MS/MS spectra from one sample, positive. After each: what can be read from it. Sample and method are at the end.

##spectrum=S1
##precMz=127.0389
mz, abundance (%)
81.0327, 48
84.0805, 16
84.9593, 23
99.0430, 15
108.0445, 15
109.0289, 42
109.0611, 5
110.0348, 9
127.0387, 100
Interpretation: Precursor loses H2O to 109.0289, CO to 99.0430, CH2O2 to 81.0327. RT 2.5 min.

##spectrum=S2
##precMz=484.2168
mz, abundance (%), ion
127.0382, 2, C6H7O3+
135.1171, 3, C10H15+
137.0580, 3, 
149.0219, 2, 
175.0384, 2, C10H7O3+
177.0553, 3, C10H9O3+
189.0535, 2, C9H7N3O2+•
196.0589, 5, C8H7N5Na+
207.0660, 2, 
219.1772, 1, 
229.0878, 3, C17H11N+•
233.0762, 2, C8H13N2O6+
259.0969, 12, 
289.1440, 6, C17H21O4+
456.2205, 5, C21H31N5NaO5+ (CO lost)
481.1314, 3, 
482.1397, 4, 
484.2171, 100, C22H31N5NaO6+ (precursor)
Interpretation: Ion C22H31N5NaO6+, likely [M+Na]+ of C22H31N5O6; structure open. Class: Carboxylic acids and derivatives. This ion alone may not settle the call. RT 2.5 min.

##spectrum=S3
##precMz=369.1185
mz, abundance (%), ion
81.0317, 4, 
119.0497, 6, C8H7O+
127.0414, 4, 
145.0281, 8, C9H5O2+
147.0441, 13, C9H7O2+
151.0765, 4, 
175.0393, 48, C10H7O3+
176.0417, 9, 
177.0541, 11, C10H9O3+
201.0069, 5, 
207.0661, 100, C11H11O4+
208.0722, 9, 
209.0704, 5, 
213.1322, 4, 
225.0787, 7, 
326.0813, 5, 
351.1065, 21, C17H19O8+ (H2O lost)
369.1216, 14, C17H21O9+ (precursor)
Interpretation: Tentatively Sinapoylhexoside, COc1cc(C=CC(=O)OC2OC(CO)C(O)C(O)C2O)cc(OC)c1O or a related isomer (C17H22O10, [M+H-H2O]+). Class: Cinnamic acids and derivatives. RT 2.6 min.
Chance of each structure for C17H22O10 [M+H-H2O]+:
  COc1cc(C=CC(=O)OCC(O)C(O)C(O)C(O)C=O)cc(OC)c1O (0.17)
  COc1cc(C=CC(=O)OCC2OC(O)C(O)C(O)C2O)cc(OC)c1O (0.11)
  Sinapoylhexoside, COc1cc(C=CC(=O)OC2OC(CO)C(O)C(O)C2O)cc(OC)c1O (0.10)
  something else (0.62)

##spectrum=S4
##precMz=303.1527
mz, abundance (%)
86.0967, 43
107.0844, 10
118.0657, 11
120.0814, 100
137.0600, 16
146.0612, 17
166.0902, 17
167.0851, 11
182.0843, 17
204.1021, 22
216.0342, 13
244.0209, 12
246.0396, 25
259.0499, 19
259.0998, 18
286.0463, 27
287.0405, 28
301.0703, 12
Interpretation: Fragments with one fitting formula: 86.0967 C5H12N+. RT 2.6 min.

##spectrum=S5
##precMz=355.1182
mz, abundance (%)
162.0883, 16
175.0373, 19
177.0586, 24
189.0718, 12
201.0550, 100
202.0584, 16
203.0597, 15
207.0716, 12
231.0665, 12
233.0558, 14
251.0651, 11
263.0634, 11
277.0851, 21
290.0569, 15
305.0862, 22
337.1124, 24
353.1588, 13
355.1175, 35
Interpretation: Ion formula C20H19O6+; adduct and structure open. This scan alone may not settle the call. RT 2.6 min.

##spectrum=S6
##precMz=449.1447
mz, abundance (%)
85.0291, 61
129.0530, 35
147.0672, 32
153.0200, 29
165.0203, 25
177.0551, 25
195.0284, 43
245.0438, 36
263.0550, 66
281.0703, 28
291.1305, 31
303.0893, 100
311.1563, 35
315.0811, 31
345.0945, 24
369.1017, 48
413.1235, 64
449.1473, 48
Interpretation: Precursor loses 2 H2O to 413.1235. RT 2.7 min.

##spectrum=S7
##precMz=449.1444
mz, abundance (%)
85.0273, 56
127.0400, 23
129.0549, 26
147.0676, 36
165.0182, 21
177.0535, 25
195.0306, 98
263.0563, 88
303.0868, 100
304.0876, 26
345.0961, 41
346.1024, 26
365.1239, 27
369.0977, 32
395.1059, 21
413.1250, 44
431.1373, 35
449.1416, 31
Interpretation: Ion C22H25O10+, likely [M+H]+ of C22H24O10; structure open. RT 2.7 min.

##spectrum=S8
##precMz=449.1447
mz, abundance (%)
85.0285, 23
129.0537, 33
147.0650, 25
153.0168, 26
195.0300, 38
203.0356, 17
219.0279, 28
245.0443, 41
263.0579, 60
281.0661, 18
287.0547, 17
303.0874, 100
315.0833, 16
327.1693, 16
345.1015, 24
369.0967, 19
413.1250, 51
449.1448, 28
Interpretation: Ion formula C22H25O10+; adduct and structure open. This scan alone may not settle the call. RT 2.8 min.

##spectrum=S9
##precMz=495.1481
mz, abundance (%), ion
127.0366, 3, C4H8NaO3+
147.0414, 1, 
159.0423, 1, 
175.0390, 5, C10H7O3+
177.0555, 3, C10H9O3+
178.0586, 2, 
207.0644, 10, C11H11O4+
208.0680, 2, 
209.0681, 2, 
247.0993, 5, 
349.0907, 3, C17H17O8+
350.0864, 1, 
369.1246, 1, 
391.1023, 4, C19H19O9+
409.1101, 54, C17H22NaO10+ (C4H6O2 lost)
410.1129, 9, 
411.1121, 2, 
495.1484, 100, C21H28NaO12+ (precursor)
Interpretation: [M+Na]+ of C21H28O12; probably COc1cc(C=CC(=O)OCC2OC(OC(C)(C)C(=O)O)C(O)C(O)C2O)cc(OC)c1O or a near isomer. Class: Cinnamic acids and derivatives. RT 2.8 min.
Chance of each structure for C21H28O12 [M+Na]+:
  COc1cc(C=CC(=O)OCC2OC(OC(C)(C)C(=O)O)C(O)C(O)C2O)cc(OC)c1O (0.72)
  something else (0.28)

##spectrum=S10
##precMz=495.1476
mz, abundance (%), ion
127.0377, 2, 
145.0277, 2, C9H5O2+
147.0438, 1, 
175.0366, 3, C8H8NaO3+
176.0457, 2, 
177.0536, 6, C10H9O3+
178.0590, 3, 
187.0395, 2, C11H7O3+
207.0650, 7, C11H11O4+
229.0854, 3, C14H13O3+
245.0853, 1, 
247.0974, 9, 
349.0909, 2, C17H17O8+
391.0994, 4, C17H20NaO9+
409.1102, 45, C17H22NaO10+ (C4H6O2 lost)
410.1141, 10, 
411.1141, 2, 
495.1488, 100, C21H28NaO12+ (precursor)
Interpretation: [M+Na]+ of C21H28O12; probably COc1cc(C=CC(=O)OCC2OC(OC(C)(C)C(=O)O)C(O)C(O)C2O)cc(OC)c1O or a near isomer. Class: Cinnamic acids and derivatives. RT 2.8 min.
Chance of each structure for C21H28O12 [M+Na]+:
  COc1cc(C=CC(=O)OCC2OC(OC(C)(C)C(=O)O)C(O)C(O)C2O)cc(OC)c1O (0.71)
  something else (0.29)

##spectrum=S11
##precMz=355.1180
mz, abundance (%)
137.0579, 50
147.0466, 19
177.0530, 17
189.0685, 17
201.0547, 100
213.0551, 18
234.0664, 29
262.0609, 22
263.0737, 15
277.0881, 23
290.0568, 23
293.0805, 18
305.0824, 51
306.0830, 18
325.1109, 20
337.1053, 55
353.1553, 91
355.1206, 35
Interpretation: Ion C20H19O6+, likely [M+H]+ of C20H18O6; structure open. RT 2.8 min.

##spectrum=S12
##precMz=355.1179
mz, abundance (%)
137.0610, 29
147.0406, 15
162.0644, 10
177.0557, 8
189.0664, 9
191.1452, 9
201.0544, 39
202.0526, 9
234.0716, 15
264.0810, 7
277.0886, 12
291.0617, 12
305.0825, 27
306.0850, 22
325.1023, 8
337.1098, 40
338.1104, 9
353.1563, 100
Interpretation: Tentative composition C20H19O6+. RT 2.8 min.

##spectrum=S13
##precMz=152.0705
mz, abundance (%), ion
106.0680, 5, 
116.0442, 4, 
119.0512, 3, 
121.0383, 4, 
133.9321, 3, 
134.0607, 100, C8H8NO+ (H2O lost)
152.0699, 18, C8H10NO2+ (precursor)
Interpretation: Tentatively N-Methylanthranilic Acid, CNc1ccccc1C(=O)O (C8H9NO2, [M+H]+). RT 2.9 min.
Chance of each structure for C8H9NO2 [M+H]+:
  N-Methylanthranilic Acid, CNc1ccccc1C(=O)O (0.53)
  1,3-dihydroindole-2,2-diol, OC1(O)Cc2ccccc2N1 (0.05)
  something else (0.42)

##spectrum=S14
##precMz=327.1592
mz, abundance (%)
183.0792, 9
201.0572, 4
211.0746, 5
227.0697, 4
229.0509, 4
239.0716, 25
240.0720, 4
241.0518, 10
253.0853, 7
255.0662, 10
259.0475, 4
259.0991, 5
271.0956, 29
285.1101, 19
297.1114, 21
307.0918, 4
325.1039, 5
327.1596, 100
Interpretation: Ion formula C20H23O4+; adduct and structure open. This scan alone may not settle the call. RT 2.9 min.

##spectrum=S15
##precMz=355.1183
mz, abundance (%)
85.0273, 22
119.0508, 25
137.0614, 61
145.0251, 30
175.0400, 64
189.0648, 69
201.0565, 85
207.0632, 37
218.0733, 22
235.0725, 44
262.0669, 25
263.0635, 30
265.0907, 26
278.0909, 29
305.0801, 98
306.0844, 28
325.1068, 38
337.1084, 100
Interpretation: Tentative composition C20H19O6+. This scan alone may not settle the call. Some main peaks are unassigned, so the spectrum may be mixed. RT 2.9 min.

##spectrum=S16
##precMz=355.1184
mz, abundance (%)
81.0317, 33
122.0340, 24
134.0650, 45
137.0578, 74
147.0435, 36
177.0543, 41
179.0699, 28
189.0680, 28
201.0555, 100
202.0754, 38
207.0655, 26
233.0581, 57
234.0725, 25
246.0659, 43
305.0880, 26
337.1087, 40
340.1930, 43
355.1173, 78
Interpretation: Ion formula C20H19O6+; adduct and structure open. This scan alone may not settle the call. Some main peaks are unassigned, so the spectrum may be mixed. RT 2.9 min.

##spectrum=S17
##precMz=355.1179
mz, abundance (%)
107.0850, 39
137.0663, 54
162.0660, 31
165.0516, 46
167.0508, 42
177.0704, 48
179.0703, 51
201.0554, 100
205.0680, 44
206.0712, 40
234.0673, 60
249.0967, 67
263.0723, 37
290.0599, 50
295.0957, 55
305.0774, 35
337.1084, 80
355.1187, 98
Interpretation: Ion C20H19O6+, likely [M+H]+ of C20H18O6; structure open. RT 3.0 min.

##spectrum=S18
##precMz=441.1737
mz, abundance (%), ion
144.0794, 2, 
149.0972, 2, 
177.0547, 1, 
193.1212, 2, C12H17O2+
218.0804, 1, 
245.0654, 5, C10H13O7+
247.0683, 1, 
271.0402, 3, 
276.1222, 2, 
281.1360, 2, C13H22NaO5+
289.0537, 45, C9H14NaO9+
290.0551, 6, 
379.1631, 1, 
385.1106, 1, 
397.1852, 5, 
439.1621, 3, 
439.2305, 5, 
441.1742, 100, C19H30NaO10+ (precursor)
Interpretation: Tentative composition C19H30NaO10+. This scan alone may not settle the call. RT 3.0 min.

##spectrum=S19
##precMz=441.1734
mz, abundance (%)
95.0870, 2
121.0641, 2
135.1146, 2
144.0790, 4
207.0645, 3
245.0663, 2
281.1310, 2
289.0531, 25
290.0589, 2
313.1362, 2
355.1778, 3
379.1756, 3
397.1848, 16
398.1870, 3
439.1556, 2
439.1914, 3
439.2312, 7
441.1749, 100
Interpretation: Tentative composition C19H30NaO10+. RT 3.0 min.

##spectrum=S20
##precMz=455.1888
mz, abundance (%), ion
121.1008, 1, 
127.0367, 1, 
177.0576, 1, 
191.1444, 3, 
209.1546, 2, 
229.0844, 5, 
309.1284, 2, 
351.1422, 3, C16H24NaO7+
352.1471, 1, 
369.1521, 41, C16H26NaO8+ (C4H6O2 lost)
370.1556, 8, 
371.1545, 1, 
453.1738, 1, 
455.1890, 100, C20H32NaO10+ (precursor)
Interpretation: Ion C20H32NaO10+, likely [M+Na]+ of C20H32O10; structure open. This scan alone may not settle the call. RT 3.1 min.

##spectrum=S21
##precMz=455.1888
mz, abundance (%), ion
127.0382, 1, 
133.1006, 1, 
137.0972, 1, 
165.1271, 1, 
191.1409, 2, C11H20NaO+
207.1401, 1, 
209.1532, 3, C13H21O2+
229.0865, 3, C14H13O3+
309.1350, 2, 
351.1418, 5, C16H24NaO7+
369.1522, 44, C16H26NaO8+ (C4H6O2 lost)
370.1548, 10, 
371.1597, 2, 
453.1664, 1, 
455.1888, 100, C20H32NaO10+ (precursor)
Interpretation: Ion C20H32NaO10+, likely [M+Na]+ of C20H32O10; structure open. RT 3.1 min.

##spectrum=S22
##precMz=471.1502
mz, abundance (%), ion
85.0273, 17, 
140.0473, 26, C7H8O3+•
147.0444, 13, C9H7O2+
155.0702, 39, C8H11O3+
163.0356, 16, 
167.0698, 42, C9H11O3+
175.0373, 31, 
177.0546, 90, C10H9O3+
195.0666, 13, 
205.0490, 45, C11H9O4+
207.0653, 74, C11H11O4+
223.0599, 71, C11H11O5+
229.0867, 24, C14H13O3+
367.1095, 16, 
385.1134, 11, C17H21O10+ (C4H6O2 lost)
469.1815, 21, 
469.2134, 20, 
471.1505, 100, C21H27O12+ (precursor)
Interpretation: Ion C21H27O12+, likely [M+H]+ of C21H26O12; structure open. RT 3.1 min.
Chance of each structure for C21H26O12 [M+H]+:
  COc1cc(C=CC(=O)OCC2OC(OC3COC(=O)C3)C(O)C(O)C2O)cc(OC)c1O (in silico) (0.13)
  something else (0.87)

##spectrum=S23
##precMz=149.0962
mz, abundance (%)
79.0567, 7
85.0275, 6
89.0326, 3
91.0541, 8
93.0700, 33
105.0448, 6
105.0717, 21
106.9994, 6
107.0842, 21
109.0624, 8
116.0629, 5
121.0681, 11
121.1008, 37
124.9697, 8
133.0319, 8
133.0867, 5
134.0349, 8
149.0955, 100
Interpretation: Ion C10H13O+, likely [M+H]+ of C10H12O; structure open. RT 3.1 min.

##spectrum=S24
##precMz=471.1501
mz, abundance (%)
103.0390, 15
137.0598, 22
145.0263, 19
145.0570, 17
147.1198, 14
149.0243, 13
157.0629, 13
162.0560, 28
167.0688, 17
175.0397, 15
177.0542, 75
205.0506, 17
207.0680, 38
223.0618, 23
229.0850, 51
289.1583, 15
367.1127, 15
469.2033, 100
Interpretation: Tentative composition C21H27O12+. This scan alone may not settle the call. RT 3.1 min.

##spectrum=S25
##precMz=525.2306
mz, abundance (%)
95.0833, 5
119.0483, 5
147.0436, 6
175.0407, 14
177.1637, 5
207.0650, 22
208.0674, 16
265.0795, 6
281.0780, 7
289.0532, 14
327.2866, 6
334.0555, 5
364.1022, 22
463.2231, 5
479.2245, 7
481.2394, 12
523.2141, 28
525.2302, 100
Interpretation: Tentative composition C24H38NaO11+. This scan alone may not settle the call. RT 3.2 min.

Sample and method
Sample origin: Citrus sinensis
Acquired on: maXis 4G
Preparation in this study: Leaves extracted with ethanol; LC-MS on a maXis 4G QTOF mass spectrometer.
Method: maXis 4G LC-MS
Extract: ethanol
Material: leaf
Dataset: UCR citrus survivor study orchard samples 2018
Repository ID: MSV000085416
